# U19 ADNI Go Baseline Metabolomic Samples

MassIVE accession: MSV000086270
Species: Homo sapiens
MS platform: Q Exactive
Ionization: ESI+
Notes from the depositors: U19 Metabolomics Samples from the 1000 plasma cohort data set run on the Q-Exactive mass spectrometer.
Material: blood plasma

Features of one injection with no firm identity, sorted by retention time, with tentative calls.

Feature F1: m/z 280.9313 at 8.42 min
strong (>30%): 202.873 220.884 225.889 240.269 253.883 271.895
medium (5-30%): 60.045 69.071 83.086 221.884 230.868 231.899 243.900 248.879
Likely inorganic or metal-containing ion. Confidence 0.65.

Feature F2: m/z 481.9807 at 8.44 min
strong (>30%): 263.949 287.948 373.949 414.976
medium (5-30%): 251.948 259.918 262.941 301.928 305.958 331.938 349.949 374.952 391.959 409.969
Likely inorganic or metal-containing ion. Confidence 0.80.

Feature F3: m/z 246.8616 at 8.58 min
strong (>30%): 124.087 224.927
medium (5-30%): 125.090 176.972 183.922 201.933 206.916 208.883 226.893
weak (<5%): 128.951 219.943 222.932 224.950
Likely inorganic or metal-containing ion. Confidence 0.80.

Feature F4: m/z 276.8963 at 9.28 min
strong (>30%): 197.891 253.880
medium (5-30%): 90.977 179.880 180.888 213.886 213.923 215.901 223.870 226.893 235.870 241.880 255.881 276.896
Likely inorganic or metal-containing ion. Confidence 0.80.
